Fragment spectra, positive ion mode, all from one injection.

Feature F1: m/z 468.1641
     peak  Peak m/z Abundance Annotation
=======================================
        1    55.055        38   C4H7+
        2    69.071        18   C5H9+
        3    73.066       103  C4H9O+
        4    90.092        16 C4H12NO+
        5   101.060       121 C5H9O2+
        6   105.070        41   C8H9+
        7   107.050        42  C7H7O+
        8   115.040        16
        9   115.076       396 C6H11O2+
       10   116.079        18
       11   117.055       164 C5H9O3+
       12   121.029        19 C7H5O2+
       13   129.055        16
       14   143.071       235
       15   144.074        62
       16   145.050        45 C6H9O4+
       17   159.065        52 C7H11O4+
       18   175.060        17 C7H11O5+
       19   185.081        19 C9H13O4+
       20   255.099        49 C14H16NaO3+
       21   267.102        18
       22   271.959        17
       23   283.131        18 C16H20NaO3+
       24   341.124        79
       25   342.130        16
       26   378.096        19
       27   392.147        21 C21H23NNaO5+ (loss of C2H4O3)
       28   394.124       101
       29   408.140        20
       30   410.121        99 C20H21NNaO7+ (loss of C3H6O)
       31   436.137       368 C22H23NNaO7+ (loss of CH4O)
       32   437.140        94
       33   450.153        93 C23H25NNaO7+ (loss of H2O)
       34   451.154        18
       35   452.170        30
       36   468.163      1000 precursor
Result: Ion formula probably C23H27NNaO8+. This ion alone may not settle the call. RT = 5.9 min

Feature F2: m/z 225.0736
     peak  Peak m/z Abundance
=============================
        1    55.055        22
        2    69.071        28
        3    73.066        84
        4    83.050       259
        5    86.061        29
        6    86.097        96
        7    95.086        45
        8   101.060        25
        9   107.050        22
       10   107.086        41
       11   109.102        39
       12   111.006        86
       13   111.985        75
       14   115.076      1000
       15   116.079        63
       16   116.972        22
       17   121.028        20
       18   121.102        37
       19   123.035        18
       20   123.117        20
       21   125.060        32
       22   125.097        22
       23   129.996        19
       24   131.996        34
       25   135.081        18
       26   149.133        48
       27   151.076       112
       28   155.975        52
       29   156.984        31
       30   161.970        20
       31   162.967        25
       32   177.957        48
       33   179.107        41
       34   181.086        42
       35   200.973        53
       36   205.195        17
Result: Fragments with one fitting formula: 83.050 C5H7O+, 73.066 C4H9O+. RT = 5.9 min

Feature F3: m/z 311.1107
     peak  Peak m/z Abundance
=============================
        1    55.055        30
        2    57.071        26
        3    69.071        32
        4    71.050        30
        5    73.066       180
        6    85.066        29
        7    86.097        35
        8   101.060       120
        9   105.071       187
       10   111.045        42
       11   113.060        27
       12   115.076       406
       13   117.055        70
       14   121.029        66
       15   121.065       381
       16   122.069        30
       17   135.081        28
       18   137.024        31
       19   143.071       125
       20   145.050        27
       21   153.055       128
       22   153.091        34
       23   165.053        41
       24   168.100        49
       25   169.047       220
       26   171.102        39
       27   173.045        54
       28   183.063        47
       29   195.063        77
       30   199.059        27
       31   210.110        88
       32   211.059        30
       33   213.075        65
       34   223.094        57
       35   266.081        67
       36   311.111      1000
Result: Mass differences fit C6H10O4 to 165.053. Fragments with one fitting formula: 117.055 C5H9O3+, 105.071 C8H9+, 101.060 C5H9O2+, 86.097 C5H12N+, 85.066 C5H9O+, 73.066 C4H9O+, 71.050 C4H7O+, 69.071 C5H9+, 57.071 C4H9+, 55.055 C4H7+. Ranked ion formulas (unconfirmed): C13H20NaO7+ 0.18. RT = 5.9 min

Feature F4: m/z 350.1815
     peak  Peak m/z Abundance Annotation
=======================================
        1    55.055        28
        2    73.066       214  C4H9O+
        3    85.029        30
        4    85.066        26
        5    88.040       229
        6    95.050       114  C6H7O+
        7   101.024        29
        8   101.060       109 C5H9O2+
        9   103.040        72 C4H7O3+
       10   105.071       125   C8H9+
       11   111.045        67 C6H7O2+
       12   113.060        87 C6H9O2+
       13   115.076      1000 C6H11O2+
       14   116.079        43
       15   117.055       129 C5H9O3+
       16   120.081        53
       17   121.029        33
       18   129.055       163 C6H9O3+
       19   129.091        32
       20   131.071        42 C6H11O3+
       21   143.071       334
       22   144.044        28
       23   145.050        30
       24   145.086        38
       25   155.070        28
       26   159.102        60 C8H15O3+
       27   160.097        67 C7H14NO3+
       28   166.086        65 C9H12NO2+
       29   171.102        31
       30   173.081       144 C8H13O4+
       31   187.097       155 C9H15O4+
       32   203.092        50 C9H15O5+
       33   213.112        55 C11H17O4+
       34   215.093        33
       35   223.057        49
       36   315.144       113 C15H23O7+ (loss of H2O + NH3)
Result: Ion formula probably C15H28NO8+. RT = 5.9 min

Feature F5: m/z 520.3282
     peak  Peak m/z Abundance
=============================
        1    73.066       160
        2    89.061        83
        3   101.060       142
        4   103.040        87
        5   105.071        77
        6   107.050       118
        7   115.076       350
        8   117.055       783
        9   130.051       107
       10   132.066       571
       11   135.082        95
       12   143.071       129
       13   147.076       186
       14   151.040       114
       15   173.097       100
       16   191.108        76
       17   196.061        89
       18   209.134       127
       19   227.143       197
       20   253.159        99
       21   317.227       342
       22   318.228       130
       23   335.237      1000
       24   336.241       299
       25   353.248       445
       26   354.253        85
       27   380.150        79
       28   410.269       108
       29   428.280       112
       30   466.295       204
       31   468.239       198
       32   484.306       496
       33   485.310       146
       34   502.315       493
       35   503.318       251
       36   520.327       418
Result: Fragments with one fitting formula: 147.076 C5H11N2O3+, 135.082 C9H11O+, 132.066 C5H10NO3+, 130.051 C5H8NO3+, 117.055 C5H9O3+, 107.050 C7H7O+, 105.071 C8H9+, 103.040 C4H7O3+, 101.060 C5H9O2+, 89.061 C4H9O2+, 73.066 C4H9O+. RT = 5.9 min

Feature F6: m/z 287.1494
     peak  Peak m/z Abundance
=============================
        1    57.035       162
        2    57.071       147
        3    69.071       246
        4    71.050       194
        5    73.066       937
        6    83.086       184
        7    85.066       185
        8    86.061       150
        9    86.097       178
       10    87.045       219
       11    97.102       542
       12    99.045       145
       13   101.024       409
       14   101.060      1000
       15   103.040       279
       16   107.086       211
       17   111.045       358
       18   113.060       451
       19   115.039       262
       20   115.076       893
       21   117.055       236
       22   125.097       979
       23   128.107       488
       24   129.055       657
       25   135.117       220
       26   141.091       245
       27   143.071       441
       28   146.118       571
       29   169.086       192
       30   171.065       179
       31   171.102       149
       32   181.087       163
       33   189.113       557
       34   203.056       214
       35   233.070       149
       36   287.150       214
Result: Mass differences fit C6H10O4 to 141.091, C6H10O5 to 125.097, C6H12O6 to 107.086. Fragments with one fitting formula: 135.117 C10H15+, 117.055 C5H9O3+, 115.039 C5H7O3+, 107.086 C8H11+, 103.040 C4H7O3+, 101.060 C5H9O2+, 101.024 C4H5O3+, 99.045 C5H7O2+, 97.102 C7H13+, 87.045 C4H7O2+, 86.097 C5H12N+, 86.061 C4H8NO+, 85.066 C5H9O+, 83.086 C6H11+, 73.066 C4H9O+, 71.050 C4H7O+, 69.071 C5H9+, 57.071 C4H9+, 57.035 C3H5O+. RT = 5.9 min

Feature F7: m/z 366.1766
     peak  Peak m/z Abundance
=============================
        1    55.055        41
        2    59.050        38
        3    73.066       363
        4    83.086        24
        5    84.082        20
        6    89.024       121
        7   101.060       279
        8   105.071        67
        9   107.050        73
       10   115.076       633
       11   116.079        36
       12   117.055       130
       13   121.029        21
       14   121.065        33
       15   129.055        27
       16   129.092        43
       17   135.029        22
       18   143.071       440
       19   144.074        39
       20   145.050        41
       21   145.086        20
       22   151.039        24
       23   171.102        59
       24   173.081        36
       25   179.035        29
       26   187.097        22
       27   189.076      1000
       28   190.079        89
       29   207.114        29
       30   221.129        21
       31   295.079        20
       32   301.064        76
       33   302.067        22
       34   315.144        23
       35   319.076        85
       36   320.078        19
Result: Fragments with one fitting formula: 117.055 C5H9O3+, 105.071 C8H9+, 101.060 C5H9O2+, 89.024 C3H5O3+, 73.066 C4H9O+. RT = 5.9 min

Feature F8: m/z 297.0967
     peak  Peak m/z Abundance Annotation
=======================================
        1    55.055        25
        2    69.071        27
        3    71.050        30
        4    73.066        96  C4H9O+
        5    81.071        25
        6    83.086        27
        7    86.097        23
        8    91.055        53   C7H7+
        9    95.050        27
       10   101.060        59 C5H9O2+
       11   105.071      1000   C8H9+
       12   106.074       104
       13   111.081        22
       14   113.060        25
       15   115.076       197 C6H11O2+
       16   117.055        44 C5H9O3+
       17   120.081        41
       18   121.029        21
       19   121.065        24
       20   129.092        39
       21   135.081        26
       22   136.062        25
       23   139.076        51 C8H11O2+
       24   143.016        35
       25   143.071        41
       26   145.049        36
       27   155.069        31
       28   161.026        21
       29   163.075        24
       30   181.086        45 C10H13O3+
       31   183.026        46
       32   185.043        38
       33   209.080        26
       34   255.120       589
       35   256.124       113
       36   297.095        41 precursor
Result: Ion formula probably C14H17O7+. RT = 5.9 min

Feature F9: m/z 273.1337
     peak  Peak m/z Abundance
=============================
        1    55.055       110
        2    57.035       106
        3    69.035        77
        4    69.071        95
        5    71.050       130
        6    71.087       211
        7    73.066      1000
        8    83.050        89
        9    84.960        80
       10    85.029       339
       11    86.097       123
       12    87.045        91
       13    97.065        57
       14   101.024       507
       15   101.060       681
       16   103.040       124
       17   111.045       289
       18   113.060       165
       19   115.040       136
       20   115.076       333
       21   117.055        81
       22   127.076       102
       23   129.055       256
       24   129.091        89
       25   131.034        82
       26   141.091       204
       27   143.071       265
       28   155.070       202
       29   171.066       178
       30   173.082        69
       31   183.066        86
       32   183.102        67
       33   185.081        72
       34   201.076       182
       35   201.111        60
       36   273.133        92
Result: Mass differences fit C5H8O4 to 141.091, C6H10O4 to 127.076. Fragments with one fitting formula: 117.055 C5H9O3+, 115.040 C5H7O3+, 103.040 C4H7O3+, 101.060 C5H9O2+, 101.024 C4H5O3+, 87.045 C4H7O2+, 86.097 C5H12N+, 85.029 C4H5O2+, 83.050 C5H7O+, 73.066 C4H9O+, 71.087 C5H11+, 71.050 C4H7O+, 69.071 C5H9+, 69.035 C4H5O+, 57.035 C3H5O+, 55.055 C4H7+. RT = 5.9 min

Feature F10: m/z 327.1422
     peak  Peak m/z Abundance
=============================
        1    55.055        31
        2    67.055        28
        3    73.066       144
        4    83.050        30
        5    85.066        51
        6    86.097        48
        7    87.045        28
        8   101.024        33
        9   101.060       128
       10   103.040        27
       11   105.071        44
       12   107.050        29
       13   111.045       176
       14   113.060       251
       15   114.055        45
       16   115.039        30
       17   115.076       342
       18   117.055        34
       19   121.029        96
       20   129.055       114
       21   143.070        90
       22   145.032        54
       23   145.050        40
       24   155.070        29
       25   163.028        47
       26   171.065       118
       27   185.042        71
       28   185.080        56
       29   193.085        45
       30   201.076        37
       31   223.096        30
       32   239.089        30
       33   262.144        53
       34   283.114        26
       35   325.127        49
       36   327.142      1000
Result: Fragments with one fitting formula: 117.055 C5H9O3+, 115.039 C5H7O3+, 114.055 C5H8NO2+, 105.071 C8H9+, 103.040 C4H7O3+, 101.060 C5H9O2+, 101.024 C4H5O3+, 87.045 C4H7O2+, 86.097 C5H12N+, 85.066 C5H9O+, 83.050 C5H7O+, 73.066 C4H9O+, 67.055 C5H7+, 55.055 C4H7+. RT = 5.9 min

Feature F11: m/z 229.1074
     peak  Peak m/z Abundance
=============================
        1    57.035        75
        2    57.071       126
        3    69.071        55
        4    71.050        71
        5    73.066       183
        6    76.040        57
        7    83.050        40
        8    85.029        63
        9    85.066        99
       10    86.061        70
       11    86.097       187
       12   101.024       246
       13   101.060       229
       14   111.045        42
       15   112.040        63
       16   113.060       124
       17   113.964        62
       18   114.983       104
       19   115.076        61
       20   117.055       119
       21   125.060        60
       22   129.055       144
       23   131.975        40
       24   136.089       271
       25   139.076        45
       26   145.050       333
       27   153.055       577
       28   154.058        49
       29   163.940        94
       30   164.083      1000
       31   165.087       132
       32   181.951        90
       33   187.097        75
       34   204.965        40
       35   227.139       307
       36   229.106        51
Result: Fragments with one fitting formula: 117.055 C5H9O3+, 101.060 C5H9O2+, 101.024 C4H5O3+, 86.097 C5H12N+, 86.061 C4H8NO+, 85.066 C5H9O+, 85.029 C4H5O2+, 76.040 C2H6NO2+, 73.066 C4H9O+, 71.050 C4H7O+, 69.071 C5H9+, 57.071 C4H9+, 57.035 C3H5O+. RT = 5.9 min

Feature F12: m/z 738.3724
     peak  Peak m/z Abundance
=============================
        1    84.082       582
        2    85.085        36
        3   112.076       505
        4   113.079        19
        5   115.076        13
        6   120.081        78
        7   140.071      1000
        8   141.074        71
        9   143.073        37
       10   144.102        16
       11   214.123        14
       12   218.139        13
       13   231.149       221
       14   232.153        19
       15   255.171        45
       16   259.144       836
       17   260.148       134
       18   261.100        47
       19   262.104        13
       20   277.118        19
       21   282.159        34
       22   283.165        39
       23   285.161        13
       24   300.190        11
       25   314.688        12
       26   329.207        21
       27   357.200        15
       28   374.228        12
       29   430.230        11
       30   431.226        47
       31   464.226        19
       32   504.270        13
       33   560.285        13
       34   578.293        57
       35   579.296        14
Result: Fragments with one fitting formula: 120.081 C8H10N+, 84.082 C5H10N+. RT = 5.9 min

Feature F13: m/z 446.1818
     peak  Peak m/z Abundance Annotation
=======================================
        1    73.066       160  C4H9O+
        2   100.113        38
        3   101.060       129 C5H9O2+
        4   105.071        65   C8H9+
        5   107.050       348  C7H7O+
        6   109.066        50  C7H9O+
        7   115.076       437 C6H11O2+
        8   117.055        73 C5H9O3+
        9   121.065        53  C8H9O+
       10   127.040        90 C6H7O3+
       11   134.037        68
       12   135.045        83 C8H7O2+
       13   143.071       117
       14   145.050        72 C6H9O4+
       15   151.039       158 C8H7O3+
       16   170.045        43 C7H8NO4+
       17   179.033        59 C9H7O4+
       18   202.108        48 C9H16NO4+
       19   227.107        55 C15H15O2+
       20   229.087        37
       21   233.068        65 C9H13O7+
       22   243.101        69 C15H15O3+
       23   249.043        38
       24   253.086        64 C16H13O3+
       25   255.102        54 C16H15O3+
       26   261.064        60
       27   267.948        52
       28   268.954        66
       29   269.962      1000
       30   271.096       107 C16H15O4+
       31   279.076        89
       32   368.151        46 C21H22NO5+ (loss of C2H6O3)
       33   378.134        49 C22H20NO5+ (loss of CH8O3)
       34   396.145        84 C22H22NO6+ (loss of CH6O2)
       35   414.156        44 C22H24NO7+ (loss of CH4O)
       36   446.180        39 precursor
Result: Ion formula probably C23H28NO8+. A better scan would help confirm this. RT = 5.9 min

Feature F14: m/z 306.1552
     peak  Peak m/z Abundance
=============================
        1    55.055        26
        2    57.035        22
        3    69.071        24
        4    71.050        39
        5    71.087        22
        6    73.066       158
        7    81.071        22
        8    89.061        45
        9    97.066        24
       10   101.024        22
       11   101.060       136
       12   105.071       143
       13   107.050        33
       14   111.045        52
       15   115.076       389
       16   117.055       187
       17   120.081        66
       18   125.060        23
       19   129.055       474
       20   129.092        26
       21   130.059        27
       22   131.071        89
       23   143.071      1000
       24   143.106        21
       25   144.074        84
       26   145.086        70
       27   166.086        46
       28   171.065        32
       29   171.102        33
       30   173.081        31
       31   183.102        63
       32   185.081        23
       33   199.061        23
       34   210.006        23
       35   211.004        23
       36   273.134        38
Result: Ranked ion formulas (unconfirmed): C13H24NO7+ 0.75. Under C13H24NO7+: fragment formulas: 183.102 C10H15O3+, 166.086 C9H12NO2+, 145.086 C7H13O3+, 131.071 C6H11O3+, 129.055 C6H9O3+, 117.055 C5H9O3+, 115.076 C6H11O2+, 111.045 C6H7O2+, 105.071 C8H9+, 101.060 C5H9O2+, 89.061 C4H9O2+, 73.066 C4H9O+. RT = 5.9 min

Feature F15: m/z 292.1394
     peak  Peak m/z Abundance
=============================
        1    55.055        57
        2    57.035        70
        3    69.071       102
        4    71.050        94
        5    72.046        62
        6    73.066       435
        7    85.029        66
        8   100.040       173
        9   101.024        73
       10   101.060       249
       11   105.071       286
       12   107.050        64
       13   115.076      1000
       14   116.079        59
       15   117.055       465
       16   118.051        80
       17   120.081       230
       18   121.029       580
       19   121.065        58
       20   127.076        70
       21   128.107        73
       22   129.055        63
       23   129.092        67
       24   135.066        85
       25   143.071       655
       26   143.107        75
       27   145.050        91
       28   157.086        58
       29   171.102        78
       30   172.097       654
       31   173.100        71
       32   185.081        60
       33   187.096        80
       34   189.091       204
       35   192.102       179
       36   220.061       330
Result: Ranked ion formulas (unconfirmed): C12H22NO7+ 0.70. Under C12H22NO7+: fragment formulas: 192.102 C11H14NO2+, 187.096 C9H15O4+, 185.081 C9H13O4+, 172.097 C8H14NO3+, 171.102 C9H15O3+, 157.086 C8H13O3+, 145.050 C6H9O4+, 143.107 C8H15O2+, 135.066 C5H11O4+, 129.092 C7H13O2+, 129.055 C6H9O3+, 128.107 C7H14NO+, 127.076 C7H11O2+, 121.065 C8H9O+, 121.029 C7H5O2+, 120.081 C8H10N+, 118.051 C4H8NO3+, 117.055 C5H9O3+, 115.076 C6H11O2+, 107.050 C7H7O+, 105.071 C8H9+, 101.060 C5H9O2+, 101.024 C4H5O3+, 100.040 C4H6NO2+, 85.029 C4H5O2+, 73.066 C4H9O+, 72.046 C3H6NO+, 71.050 C4H7O+, 69.071 C5H9+, 57.035 C3H5O+, 55.055 C4H7+. RT = 5.9 min

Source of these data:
Organism or sample type: Fusarium fujikuroi
Acquired on: Q Exactive
Study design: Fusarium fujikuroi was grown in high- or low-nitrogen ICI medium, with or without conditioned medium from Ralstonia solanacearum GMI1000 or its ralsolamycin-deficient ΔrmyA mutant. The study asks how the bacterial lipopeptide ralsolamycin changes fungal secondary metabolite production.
Medium: high-nitrogen ICI medium (60 mM NH4NO3)
Material: culture extract
Treatment: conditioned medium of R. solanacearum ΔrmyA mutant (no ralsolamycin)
Study: Fusarium
